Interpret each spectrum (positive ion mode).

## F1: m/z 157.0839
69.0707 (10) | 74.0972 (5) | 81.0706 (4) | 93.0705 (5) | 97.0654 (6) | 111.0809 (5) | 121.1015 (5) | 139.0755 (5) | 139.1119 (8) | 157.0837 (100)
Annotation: No formula scored well. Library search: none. RT = 4.3 min

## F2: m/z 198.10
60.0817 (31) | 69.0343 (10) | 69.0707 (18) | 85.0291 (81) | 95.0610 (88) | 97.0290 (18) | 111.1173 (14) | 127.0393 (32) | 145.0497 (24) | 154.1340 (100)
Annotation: Small ions: 127.0393 C6H7O3+, 95.0610 C5H7N2+, 69.0707 C5H9+, 60.0817 C3H10N+. No formula scored well. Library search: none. RT = 4.4 min

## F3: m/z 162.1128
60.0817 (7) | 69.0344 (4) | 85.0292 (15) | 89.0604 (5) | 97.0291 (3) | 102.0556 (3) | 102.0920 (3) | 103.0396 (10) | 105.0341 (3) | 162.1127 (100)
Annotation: Small ions: 103.0396 C4H7O3+, 102.0920 C5H12NO+, 102.0556 C4H8NO2+, 89.0604 C4H9O2+, 60.0817 C3H10N+. Possible markers: 89.0604 (polyethylene glycol unit). No formula scored well. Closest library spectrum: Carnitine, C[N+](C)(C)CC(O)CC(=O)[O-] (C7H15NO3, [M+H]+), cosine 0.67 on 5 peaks; too weak to name it. RT = 4.5 min

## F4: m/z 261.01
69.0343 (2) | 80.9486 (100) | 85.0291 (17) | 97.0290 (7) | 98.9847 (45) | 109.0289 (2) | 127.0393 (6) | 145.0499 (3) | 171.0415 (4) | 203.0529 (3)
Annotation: No formula scored well. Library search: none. RT = 4.5 min

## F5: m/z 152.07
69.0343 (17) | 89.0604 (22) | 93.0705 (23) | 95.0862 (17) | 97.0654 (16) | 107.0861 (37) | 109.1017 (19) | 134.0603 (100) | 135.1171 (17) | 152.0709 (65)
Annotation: Small ions: 97.0654 C6H9O+, 93.0705 C7H9+, 89.0604 C4H9O2+, 69.0343 C4H5O+. Possible markers: 89.0604 (polyethylene glycol unit). No formula scored well. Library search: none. RT = 4.5 min

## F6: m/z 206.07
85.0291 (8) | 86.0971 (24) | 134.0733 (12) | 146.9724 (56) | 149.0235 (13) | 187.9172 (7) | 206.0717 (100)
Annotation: Small ions: 86.0971 C5H12N+, 85.0291 C4H5O2+. Possible markers: 86.0971 (leucine or isoleucine immonium). No formula scored well. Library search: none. RT = 4.5 min

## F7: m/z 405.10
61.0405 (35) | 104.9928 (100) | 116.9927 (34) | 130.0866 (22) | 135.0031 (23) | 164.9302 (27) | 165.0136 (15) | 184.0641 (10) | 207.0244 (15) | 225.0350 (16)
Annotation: Small ions: 130.0866 C6H12NO2+. No formula scored well. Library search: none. RT = 4.5 min

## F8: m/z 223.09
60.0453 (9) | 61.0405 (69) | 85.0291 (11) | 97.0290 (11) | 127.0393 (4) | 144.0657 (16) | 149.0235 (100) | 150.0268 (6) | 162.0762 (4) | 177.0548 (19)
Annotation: Small ions: 60.0453 C2H6NO+. No formula scored well. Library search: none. RT = 4.6 min

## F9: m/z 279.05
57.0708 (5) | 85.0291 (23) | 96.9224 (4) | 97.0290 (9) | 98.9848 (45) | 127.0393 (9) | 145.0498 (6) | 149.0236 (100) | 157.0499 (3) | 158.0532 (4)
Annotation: Small ions: 127.0393 C6H7O3+, 97.0290 C5H5O2+, 85.0291 C4H5O2+, 57.0708 C4H9+. No formula scored well. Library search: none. RT = 4.6 min

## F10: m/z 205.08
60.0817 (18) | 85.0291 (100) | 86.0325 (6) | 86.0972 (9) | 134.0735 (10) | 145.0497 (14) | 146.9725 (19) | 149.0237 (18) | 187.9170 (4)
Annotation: No formula scored well. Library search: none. RT = 4.6 min

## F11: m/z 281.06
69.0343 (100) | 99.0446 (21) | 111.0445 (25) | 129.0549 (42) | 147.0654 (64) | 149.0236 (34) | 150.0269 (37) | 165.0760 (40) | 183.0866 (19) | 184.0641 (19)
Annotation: Small ions: 111.0445 C6H7O2+, 99.0446 C5H7O2+, 69.0343 C4H5O+. No formula scored well. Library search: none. RT = 4.6 min

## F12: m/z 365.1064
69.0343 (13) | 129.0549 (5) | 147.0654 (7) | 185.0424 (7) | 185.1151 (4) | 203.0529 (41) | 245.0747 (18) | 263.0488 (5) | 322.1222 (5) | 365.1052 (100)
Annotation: Small ions: 129.0549 C6H9O3+, 69.0343 C4H5O+. No formula scored well. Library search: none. RT = 4.6 min

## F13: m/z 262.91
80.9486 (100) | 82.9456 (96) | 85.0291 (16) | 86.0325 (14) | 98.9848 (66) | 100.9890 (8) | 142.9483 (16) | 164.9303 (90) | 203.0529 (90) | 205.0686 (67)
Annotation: No formula scored well. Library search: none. RT = 4.6 min

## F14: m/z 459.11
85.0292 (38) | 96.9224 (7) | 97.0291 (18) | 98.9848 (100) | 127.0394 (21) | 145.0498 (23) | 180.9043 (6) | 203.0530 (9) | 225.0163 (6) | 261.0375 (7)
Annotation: Small ions: 127.0394 C6H7O3+, 97.0291 C5H5O2+, 85.0292 C4H5O2+. No formula scored well. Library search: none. RT = 4.7 min

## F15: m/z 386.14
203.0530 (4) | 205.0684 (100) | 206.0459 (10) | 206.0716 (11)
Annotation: No formula scored well. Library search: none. RT = 4.7 min

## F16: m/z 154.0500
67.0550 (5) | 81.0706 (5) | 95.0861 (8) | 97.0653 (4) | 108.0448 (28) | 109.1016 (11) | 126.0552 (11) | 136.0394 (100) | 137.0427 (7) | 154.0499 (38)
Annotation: Small ions: 108.0448 C6H6NO+. No formula scored well. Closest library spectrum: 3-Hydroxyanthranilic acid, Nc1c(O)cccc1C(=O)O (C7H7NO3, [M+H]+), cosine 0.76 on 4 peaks; too weak to name it. RT = 4.7 min

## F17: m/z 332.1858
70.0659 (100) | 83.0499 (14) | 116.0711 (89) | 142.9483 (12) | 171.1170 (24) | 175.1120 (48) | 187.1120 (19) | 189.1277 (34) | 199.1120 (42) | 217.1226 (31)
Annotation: Small ions: 171.1170 C13H15+, 116.0711 C5H10NO2+, 83.0499 C5H7O+, 70.0659 C4H8N+. Possible markers: 70.0659 (proline immonium). No formula scored well. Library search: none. RT = 4.8 min

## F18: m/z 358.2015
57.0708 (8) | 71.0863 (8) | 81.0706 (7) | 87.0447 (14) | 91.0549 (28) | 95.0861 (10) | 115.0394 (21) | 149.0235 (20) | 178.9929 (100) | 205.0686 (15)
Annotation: Small ions: 115.0394 C5H7O3+, 95.0861 C7H11+, 91.0549 C7H7+, 87.0447 C4H7O2+, 81.0706 C6H9+, 71.0863 C5H11+, 57.0708 C4H9+. Possible markers: 91.0549 (benzyl or tropylium). No formula scored well. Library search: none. RT = 4.8 min

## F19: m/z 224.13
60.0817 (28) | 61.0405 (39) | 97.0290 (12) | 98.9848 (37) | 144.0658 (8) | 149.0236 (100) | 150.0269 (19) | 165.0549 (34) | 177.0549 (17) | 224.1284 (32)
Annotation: Small ions: 144.0658 C6H10NO3+, 97.0290 C5H5O2+, 60.0817 C3H10N+. No formula scored well. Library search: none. RT = 4.8 min

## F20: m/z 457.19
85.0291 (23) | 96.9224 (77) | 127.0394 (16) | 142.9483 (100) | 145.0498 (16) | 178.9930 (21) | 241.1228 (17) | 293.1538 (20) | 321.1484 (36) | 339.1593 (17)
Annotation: Small ions: 127.0394 C6H7O3+, 85.0291 C4H5O2+. No formula scored well. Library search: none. RT = 4.8 min

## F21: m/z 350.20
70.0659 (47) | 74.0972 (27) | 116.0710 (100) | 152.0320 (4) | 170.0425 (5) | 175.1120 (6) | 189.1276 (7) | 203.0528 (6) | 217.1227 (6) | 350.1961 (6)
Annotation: Small ions: 116.0710 C5H10NO2+, 74.0972 C4H12N+, 70.0659 C4H8N+. Possible markers: 70.0659 (proline immonium). No formula scored well. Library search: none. RT = 4.8 min

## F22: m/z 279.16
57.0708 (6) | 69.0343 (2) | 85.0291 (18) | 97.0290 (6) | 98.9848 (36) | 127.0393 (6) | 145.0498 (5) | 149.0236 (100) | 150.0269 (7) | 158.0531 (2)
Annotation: Small ions: 127.0393 C6H7O3+, 97.0290 C5H5O2+, 85.0291 C4H5O2+, 57.0708 C4H9+. No formula scored well. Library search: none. RT = 4.8 min

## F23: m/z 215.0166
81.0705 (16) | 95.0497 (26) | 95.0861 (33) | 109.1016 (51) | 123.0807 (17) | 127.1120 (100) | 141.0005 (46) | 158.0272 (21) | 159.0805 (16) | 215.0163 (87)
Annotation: No formula scored well. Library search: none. RT = 4.8 min

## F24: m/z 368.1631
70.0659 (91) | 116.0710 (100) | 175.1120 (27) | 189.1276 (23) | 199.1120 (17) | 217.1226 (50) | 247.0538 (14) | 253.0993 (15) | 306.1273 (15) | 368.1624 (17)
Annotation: Small ions: 116.0710 C5H10NO2+, 70.0659 C4H8N+. Possible markers: 70.0659 (proline immonium). No formula scored well. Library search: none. RT = 4.8 min

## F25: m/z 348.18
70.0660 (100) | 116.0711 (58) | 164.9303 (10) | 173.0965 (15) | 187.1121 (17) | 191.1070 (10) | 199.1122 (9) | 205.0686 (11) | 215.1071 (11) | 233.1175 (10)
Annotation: Small ions: 116.0711 C5H10NO2+, 70.0660 C4H8N+. Possible markers: 70.0660 (proline immonium). No formula scored well. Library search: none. RT = 4.8 min

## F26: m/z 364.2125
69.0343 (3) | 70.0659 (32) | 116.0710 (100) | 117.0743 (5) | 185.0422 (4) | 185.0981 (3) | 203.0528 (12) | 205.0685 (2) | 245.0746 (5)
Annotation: Small ions: 116.0710 C5H10NO2+, 70.0659 C4H8N+. Possible markers: 70.0659 (proline immonium). No formula scored well. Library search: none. RT = 4.8 min

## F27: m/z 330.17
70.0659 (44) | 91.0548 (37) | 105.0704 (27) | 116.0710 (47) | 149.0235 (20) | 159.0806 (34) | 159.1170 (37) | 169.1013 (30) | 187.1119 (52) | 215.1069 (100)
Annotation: Small ions: 169.1013 C13H13+, 159.1170 C12H15+, 116.0710 C5H10NO2+, 105.0704 C8H9+, 91.0548 C7H7+, 70.0659 C4H8N+. Possible markers: 91.0548 (benzyl or tropylium), 70.0659 (proline immonium). No formula scored well. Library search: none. RT = 4.9 min

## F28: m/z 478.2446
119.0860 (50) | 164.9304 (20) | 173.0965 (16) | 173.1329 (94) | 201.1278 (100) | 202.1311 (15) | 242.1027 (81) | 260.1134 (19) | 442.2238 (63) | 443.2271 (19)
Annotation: Small ions: 173.1329 C13H17+, 119.0860 C9H11+. No formula scored well. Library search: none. RT = 4.9 min

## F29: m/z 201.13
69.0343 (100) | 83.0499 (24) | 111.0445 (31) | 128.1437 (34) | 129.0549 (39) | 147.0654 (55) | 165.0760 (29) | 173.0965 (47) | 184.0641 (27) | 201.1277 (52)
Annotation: Small ions: 128.1437 C8H18N+, 83.0499 C5H7O+, 69.0343 C4H5O+. No formula scored well. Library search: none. RT = 4.9 min

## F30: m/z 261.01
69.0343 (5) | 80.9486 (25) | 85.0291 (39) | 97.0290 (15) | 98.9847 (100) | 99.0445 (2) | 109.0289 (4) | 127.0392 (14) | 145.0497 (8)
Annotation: No formula scored well. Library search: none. RT = 4.9 min

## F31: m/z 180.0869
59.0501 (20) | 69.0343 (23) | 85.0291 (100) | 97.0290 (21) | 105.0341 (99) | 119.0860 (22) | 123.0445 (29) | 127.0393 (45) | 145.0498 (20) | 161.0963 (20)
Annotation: Small ions: 59.0501 C3H7O+. No formula scored well. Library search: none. RT = 4.9 min

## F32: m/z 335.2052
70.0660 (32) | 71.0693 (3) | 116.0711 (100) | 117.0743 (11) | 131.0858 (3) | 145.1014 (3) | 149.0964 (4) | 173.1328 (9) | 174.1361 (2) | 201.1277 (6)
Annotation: Small ions: 173.1328 C13H17+, 116.0711 C5H10NO2+, 70.0660 C4H8N+. Possible markers: 70.0660 (proline immonium). No formula scored well. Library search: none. RT = 4.9 min

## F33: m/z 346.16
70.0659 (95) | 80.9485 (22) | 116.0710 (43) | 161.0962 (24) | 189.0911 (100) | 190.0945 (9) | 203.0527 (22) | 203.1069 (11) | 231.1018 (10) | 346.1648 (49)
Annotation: Small ions: 116.0710 C5H10NO2+, 70.0659 C4H8N+. Possible markers: 70.0659 (proline immonium). No formula scored well. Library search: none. RT = 4.9 min

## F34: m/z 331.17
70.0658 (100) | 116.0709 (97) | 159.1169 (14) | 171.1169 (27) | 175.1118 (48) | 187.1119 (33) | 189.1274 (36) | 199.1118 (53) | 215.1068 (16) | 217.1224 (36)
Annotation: Small ions: 171.1169 C13H15+, 159.1169 C12H15+, 116.0709 C5H10NO2+, 70.0658 C4H8N+. Possible markers: 70.0658 (proline immonium). No formula scored well. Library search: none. RT = 5.0 min

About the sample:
Organism: Aspergillus aculeatus
Mass spectrometer: Q Exactive
Project: FAC-MS A terreus
